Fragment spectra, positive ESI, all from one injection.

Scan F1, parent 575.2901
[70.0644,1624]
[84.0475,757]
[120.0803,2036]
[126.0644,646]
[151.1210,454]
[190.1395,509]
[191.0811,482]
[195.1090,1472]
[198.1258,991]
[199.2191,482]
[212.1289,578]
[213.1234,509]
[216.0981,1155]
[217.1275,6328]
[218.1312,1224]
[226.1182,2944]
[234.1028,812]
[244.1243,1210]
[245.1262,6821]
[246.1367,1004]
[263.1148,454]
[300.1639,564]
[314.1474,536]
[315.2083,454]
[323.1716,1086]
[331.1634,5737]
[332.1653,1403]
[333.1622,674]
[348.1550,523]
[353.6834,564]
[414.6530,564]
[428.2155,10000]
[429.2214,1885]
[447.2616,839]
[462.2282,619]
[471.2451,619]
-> [M+H]+ of C27H38N6O8; a weak lead is NC(=O)CCC(NC(=O)C1CCCN1C(=O)C1CCCN1C(=O)C(N)Cc1ccccc1)C(=O)NC(CO)C(=O)O or something close to it. A better scan would help confirm this. Estimated probability 0.58. Retention time: 2.3 min.
Fragment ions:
  70.0644: C4H8N+
  120.0803: C8H10N+
  151.1210: C9H15N2+
  191.0811: C10H11N2O2+
  195.1090: C5H15N4O4+
  199.2191: C12H27N2+
  212.1289: C11H18NO3+
  213.1234: C10H17N2O3+
  216.0981: C8H14N3O4+
  217.1275: C8H17N4O3+
  226.1182: C10H16N3O3+
  234.1028: C15H12N3+
  244.1243: C5H18N5O6+
  246.1367: C12H16N5O+
  447.2616: C23H35N4O5+
  462.2282: C23H32N3O7+
Ranked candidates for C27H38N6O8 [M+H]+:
  0.58 NC(=O)CCC(NC(=O)C1CCCN1C(=O)C1CCCN1C(=O)C(N)Cc1ccccc1)C(=O)NC(CO)C(=O)O
  0.42 none of these

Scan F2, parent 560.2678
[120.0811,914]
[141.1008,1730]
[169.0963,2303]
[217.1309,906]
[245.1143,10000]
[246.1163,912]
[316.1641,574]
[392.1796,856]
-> [M+H]+ of C27H37N5O8; probably CC(N)C(=O)N1CCCC1C(=O)NC(Cc1ccccc1)C(=O)N1CCCC1C(=O)NC(CCC(=O)O)C(=O)O or a near isomer. Likely class: Polypeptides. Estimated probability 0.78. Retention time: 2.4 min.
Fragment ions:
  120.0811: C8H10N+
  169.0963: C8H13N2O2+
Ranked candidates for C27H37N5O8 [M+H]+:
  0.78 CC(N)C(=O)N1CCCC1C(=O)NC(Cc1ccccc1)C(=O)N1CCCC1C(=O)NC(CCC(=O)O)C(=O)O
  0.22 none of these

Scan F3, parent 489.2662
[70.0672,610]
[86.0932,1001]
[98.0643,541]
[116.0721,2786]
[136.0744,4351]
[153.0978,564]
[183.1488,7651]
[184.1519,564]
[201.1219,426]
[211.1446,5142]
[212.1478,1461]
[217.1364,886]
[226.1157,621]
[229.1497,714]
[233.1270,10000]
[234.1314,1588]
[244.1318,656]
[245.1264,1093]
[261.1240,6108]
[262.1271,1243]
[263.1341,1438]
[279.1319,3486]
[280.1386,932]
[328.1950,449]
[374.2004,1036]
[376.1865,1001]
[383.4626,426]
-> [M+H]+ of C25H36N4O6; a weak lead is CC(C)CC(N)C(=O)N1CCCC1C(=O)NC(Cc1ccc(O)cc1)C(=O)N1CCCC1C(=O)O or something close to it. Likely class: Polypeptides. Estimated probability 0.52. Retention time: 2.5 min.
Fragment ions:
  116.0721: C5H10NO2+
  183.1488: C10H19N2O+
  201.1219: C9H17N2O3+
  211.1446: C11H19N2O2+
  261.1240: C14H17N2O3+
  263.1341: C9H19N4O5+
Ranked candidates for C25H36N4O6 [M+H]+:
  0.34 CC(C)CC(N)C(=O)N1CCCC1C(=O)NC(Cc1ccc(O)cc1)C(=O)N1CCCC1C(=O)O
  0.06 CCC(C)C(N)C(=O)N1CCCC1C(=O)NC(Cc1ccc(O)cc1)C(=O)N1CCCC1C(=O)O (in silico)
  0.60 none of these

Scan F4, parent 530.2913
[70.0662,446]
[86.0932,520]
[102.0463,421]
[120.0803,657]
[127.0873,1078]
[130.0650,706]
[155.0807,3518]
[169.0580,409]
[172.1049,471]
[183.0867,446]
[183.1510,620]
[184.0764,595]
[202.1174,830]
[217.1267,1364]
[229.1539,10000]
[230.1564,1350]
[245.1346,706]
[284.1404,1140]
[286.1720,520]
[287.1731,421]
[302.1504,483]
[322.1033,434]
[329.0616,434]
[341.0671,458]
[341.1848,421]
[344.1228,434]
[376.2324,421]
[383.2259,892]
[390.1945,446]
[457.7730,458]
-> Tentative composition C22H40N7O8+. The call may need more than this one scan. Estimated probability 0.68. Retention time: 2.6 min.
Fragment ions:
  70.0662: C4H8N+
  120.0803: C8H10N+
  127.0873: C6H11N2O+
  130.0650: C9H8N+
  155.0807: C7H11N2O2+
  183.1510: C10H19N2O+
  184.0764: C12H10NO+
  202.1174: C8H16N3O3+
  229.1539: C11H21N2O3+
  286.1720: C8H24N5O6+
  344.1228: C12H18N5O7+

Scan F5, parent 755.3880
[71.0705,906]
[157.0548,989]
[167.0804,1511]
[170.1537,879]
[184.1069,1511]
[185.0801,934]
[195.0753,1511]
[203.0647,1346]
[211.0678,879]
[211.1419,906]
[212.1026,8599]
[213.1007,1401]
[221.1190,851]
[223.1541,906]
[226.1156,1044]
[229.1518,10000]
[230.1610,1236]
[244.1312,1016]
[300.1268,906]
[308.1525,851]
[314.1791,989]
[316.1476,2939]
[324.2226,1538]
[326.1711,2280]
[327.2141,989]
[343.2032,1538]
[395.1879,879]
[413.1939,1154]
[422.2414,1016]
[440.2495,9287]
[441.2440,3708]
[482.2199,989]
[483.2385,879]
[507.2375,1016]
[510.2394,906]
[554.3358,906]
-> Ion C33H55N8O12+, likely [M+H]+ of C33H54N8O12; structure open. A better scan would help confirm this. Estimated probability 0.81. Retention time: 2.6 min.
Fragment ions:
  170.1537: C10H20NO+
  184.1069: C8H14N3O2+
  212.1026: C9H14N3O3+
  221.1190: C13H17O3+
  226.1156: C5H16N5O5+
  230.1610: C9H20N5O2+
  324.2226: C12H30N5O5+

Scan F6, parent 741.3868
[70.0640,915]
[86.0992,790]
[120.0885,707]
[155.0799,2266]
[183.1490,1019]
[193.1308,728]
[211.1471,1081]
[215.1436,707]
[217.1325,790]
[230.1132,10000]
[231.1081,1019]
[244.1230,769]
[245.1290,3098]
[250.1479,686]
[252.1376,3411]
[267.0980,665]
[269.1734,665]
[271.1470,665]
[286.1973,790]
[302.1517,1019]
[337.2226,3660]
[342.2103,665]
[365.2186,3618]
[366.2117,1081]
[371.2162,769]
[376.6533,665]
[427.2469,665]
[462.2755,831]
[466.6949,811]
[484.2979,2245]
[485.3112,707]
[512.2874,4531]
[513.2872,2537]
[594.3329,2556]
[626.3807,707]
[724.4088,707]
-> Tentative composition C37H53N6O10+. This ion alone may not settle the call. Estimated probability 0.55. Retention time: 2.7 min.
Fragment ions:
  70.0640: C4H8N+
  183.1490: C10H19N2O+
  211.1471: C16H19+
  215.1436: C15H19O+
  217.1325: C13H17N2O+
  230.1132: C9H16N3O4+
  231.1081: C8H15N4O4+
  244.1230: C5H18N5O6+
  245.1290: C14H17N2O2+
  252.1376: C17H18NO+
  626.3807: C35H52N3O7+

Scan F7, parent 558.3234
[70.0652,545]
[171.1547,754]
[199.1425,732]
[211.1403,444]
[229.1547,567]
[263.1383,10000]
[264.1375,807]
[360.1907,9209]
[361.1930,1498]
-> [M+H]+ of C29H43N5O6; probably CC(C)C(N)C(=O)NC(C(=O)N1CCCC1C(=O)N1CCCC1C(=O)NC(Cc1ccccc1)C(=O)O)C(C)C or a near isomer. Likely class: Polypeptides. Estimated probability 0.76. Retention time: 2.7 min.
Fragment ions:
  70.0652: C4H8N+
  211.1403: C6H19N4O4+
  229.1547: C11H21N2O3+
  263.1383: C14H19N2O3+
  264.1375: C18H18NO+
Ranked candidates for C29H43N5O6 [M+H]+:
  0.76 CC(C)C(N)C(=O)NC(C(=O)N1CCCC1C(=O)N1CCCC1C(=O)NC(Cc1ccccc1)C(=O)O)C(C)C
  0.24 none of these

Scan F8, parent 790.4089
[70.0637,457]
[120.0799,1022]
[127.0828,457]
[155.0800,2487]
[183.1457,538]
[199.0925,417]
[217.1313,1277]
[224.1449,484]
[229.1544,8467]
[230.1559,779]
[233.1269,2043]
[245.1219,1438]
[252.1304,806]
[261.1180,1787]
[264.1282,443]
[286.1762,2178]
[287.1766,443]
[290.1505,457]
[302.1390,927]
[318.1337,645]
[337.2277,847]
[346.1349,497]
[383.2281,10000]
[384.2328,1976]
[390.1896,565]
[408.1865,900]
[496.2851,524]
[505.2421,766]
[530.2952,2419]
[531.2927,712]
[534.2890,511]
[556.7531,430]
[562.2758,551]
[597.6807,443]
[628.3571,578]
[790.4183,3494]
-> [M+H]+ of C41H55N7O9; a weak lead is CCC(C)C(NC(=O)C1CCCN1C(=O)CNC(=O)C1CCCN1C(=O)C(Cc1ccccc1)NC(=O)C1CCCN1C(=O)C(N)Cc1ccc(O)cc1)C(=O)O or something close to it. Estimated probability 0.60. Retention time: 3.1 min.
Fragment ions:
  70.0637: C4H8N+
  120.0799: C8H10N+
  229.1544: C11H21N2O3+
  252.1304: C7H18N5O5+
  264.1282: C8H18N5O5+
  337.2277: C22H29N2O+
  790.4183: C41H56N7O9+ (precursor)
Ranked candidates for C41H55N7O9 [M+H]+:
  0.60 CCC(C)C(NC(=O)C1CCCN1C(=O)CNC(=O)C1CCCN1C(=O)C(Cc1ccccc1)NC(=O)C1CCCN1C(=O)C(N)Cc1ccc(O)cc1)C(=O)O
  0.03 CC(C)CC(NC(=O)C1CCCN1C(=O)CNC(=O)C1CCCN1C(=O)C(Cc1ccccc1)NC(=O)C1CCCN1C(=O)C(N)Cc1ccc(O)cc1)C(=O)O (in silico)
  0.37 none of these

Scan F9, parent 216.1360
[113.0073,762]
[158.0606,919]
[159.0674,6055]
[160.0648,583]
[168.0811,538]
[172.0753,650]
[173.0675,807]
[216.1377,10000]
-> Ion C14H18NO+, likely [M+H]+ of C14H17NO; structure open. Estimated probability 0.79. Retention time: 3.3 min.
Fragment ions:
  158.0606: C10H8NO+ loss of C4H10
  168.0811: C12H10N+ loss of C2H8O
  172.0753: C11H10NO+ loss of C3H8
  216.1377: C14H18NO+ (precursor)
Ranked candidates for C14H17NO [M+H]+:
  0.10 Pseudane V, CCCCCc1cc(=O)c2ccccc2[nH]1
  0.90 none of these

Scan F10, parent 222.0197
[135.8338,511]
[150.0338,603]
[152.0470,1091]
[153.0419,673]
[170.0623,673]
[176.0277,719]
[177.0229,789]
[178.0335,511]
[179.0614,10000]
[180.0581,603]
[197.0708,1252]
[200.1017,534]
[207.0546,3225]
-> Likely metal adduct ion. A better scan would help confirm this. Estimated probability 0.53. Retention time: 3.4 min.

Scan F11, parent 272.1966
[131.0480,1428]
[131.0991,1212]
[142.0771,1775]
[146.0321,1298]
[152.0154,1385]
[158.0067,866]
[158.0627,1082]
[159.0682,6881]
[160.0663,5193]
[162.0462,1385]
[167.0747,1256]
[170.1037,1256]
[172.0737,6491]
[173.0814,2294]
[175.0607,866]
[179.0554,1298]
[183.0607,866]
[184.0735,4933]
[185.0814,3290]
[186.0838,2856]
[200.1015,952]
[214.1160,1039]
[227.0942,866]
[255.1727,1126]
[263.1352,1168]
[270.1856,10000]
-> Reads as magnesium adduct ion (MgC13H27N3Na+). A better scan would help confirm this. Estimated probability 0.67. Retention time: 3.6 min.

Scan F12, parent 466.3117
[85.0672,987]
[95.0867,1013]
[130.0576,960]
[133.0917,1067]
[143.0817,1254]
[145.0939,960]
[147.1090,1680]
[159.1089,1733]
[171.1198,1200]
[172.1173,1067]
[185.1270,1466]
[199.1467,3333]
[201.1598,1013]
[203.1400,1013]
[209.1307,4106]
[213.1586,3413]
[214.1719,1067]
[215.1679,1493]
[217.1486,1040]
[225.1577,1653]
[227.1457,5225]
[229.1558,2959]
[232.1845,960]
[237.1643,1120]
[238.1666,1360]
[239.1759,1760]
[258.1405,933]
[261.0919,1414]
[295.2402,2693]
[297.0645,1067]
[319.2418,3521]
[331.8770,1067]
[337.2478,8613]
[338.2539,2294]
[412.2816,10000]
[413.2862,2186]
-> [M+H]+ of C26H43NO6; probably glycocholic acid, CC(CCC(=O)NCC(=O)O)C1CCC2C3C(O)CC4CC(O)CCC4(C)C3CC(O)C12C or a near isomer. Likely class: Steroids and steroid derivatives. Estimated probability 0.75. Retention time: 3.6 min.
Fragment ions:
  95.0867: C7H11+
  199.1467: C15H19+
  209.1307: C16H17+
  227.1457: C16H19O+
  237.1643: C18H21+
  238.1666: C10H24NO5+
  319.2418: C24H31+

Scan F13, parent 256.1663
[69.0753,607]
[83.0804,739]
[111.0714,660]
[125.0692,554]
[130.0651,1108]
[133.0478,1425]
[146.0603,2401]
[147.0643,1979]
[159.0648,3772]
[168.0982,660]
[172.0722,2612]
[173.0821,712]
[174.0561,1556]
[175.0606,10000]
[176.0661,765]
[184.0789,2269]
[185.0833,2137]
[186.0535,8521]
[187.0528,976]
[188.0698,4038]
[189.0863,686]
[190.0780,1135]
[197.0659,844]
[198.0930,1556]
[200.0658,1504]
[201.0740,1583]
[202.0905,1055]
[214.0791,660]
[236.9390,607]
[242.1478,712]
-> Reads as calcium adduct ion (CaC13H28O2+). Estimated probability 0.89. Retention time: 4.2 min.

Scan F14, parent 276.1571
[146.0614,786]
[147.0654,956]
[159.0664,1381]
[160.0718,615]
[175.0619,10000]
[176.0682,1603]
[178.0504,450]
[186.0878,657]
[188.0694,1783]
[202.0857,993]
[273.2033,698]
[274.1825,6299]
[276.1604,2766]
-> Ion C16H22NO3+, likely [M+H]+ of C16H21NO3; structure open. Likely class: Quinolines and derivatives. Estimated probability 0.88. Retention time: 4.3 min.
Fragment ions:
  146.0614: C9H8NO+
  178.0504: C9H8NO3+ loss of C7H14
  188.0694: C11H10NO2+ loss of C5H12O
  202.0857: C12H12NO2+ loss of C4H10O
  276.1604: C16H22NO3+ (precursor)
Ranked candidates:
  0.14 2-heptyl-1,3-dihydroxyquinolin-4-one, CCCCCCCc1c(O)c(=O)c2ccccc2n1O as [M+H]+
  0.11 1-hydroxy-2-(7-hydroxyheptyl)quinolin-1-ium-4-ol, OCCCCCCCc1cc(O)c2ccccc2[n+]1O as [M+H]+
  0.11 3-hydroxy-2-(7-hydroxyheptyl)-1H-quinolin-4-one, OCCCCCCCc1nc2ccccc2c(O)c1O as [M+H]+ (in silico)
  0.64 none of these

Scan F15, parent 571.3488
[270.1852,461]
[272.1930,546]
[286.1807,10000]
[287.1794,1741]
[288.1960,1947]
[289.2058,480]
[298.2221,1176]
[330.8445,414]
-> Tentative composition C36H47N2O4+. This ion alone may not settle the call. Estimated probability 0.63. Retention time: 4.5 min.
Fragment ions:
  270.1852: C18H24NO+
  286.1807: C18H24NO2+
  287.1794: C22H23+
  288.1960: C18H26NO2+

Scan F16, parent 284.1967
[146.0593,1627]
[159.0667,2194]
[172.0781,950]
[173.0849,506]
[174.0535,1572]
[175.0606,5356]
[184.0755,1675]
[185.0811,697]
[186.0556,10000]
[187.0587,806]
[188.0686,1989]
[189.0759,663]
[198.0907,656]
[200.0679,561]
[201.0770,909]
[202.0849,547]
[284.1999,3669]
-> Reads as calcium adduct ion (CaC13H30N3O+). Estimated probability 0.91. Retention time: 4.7 min.

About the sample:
Species: Pseudomonas aeruginosa
Acquired on: microTOF LC
Preparation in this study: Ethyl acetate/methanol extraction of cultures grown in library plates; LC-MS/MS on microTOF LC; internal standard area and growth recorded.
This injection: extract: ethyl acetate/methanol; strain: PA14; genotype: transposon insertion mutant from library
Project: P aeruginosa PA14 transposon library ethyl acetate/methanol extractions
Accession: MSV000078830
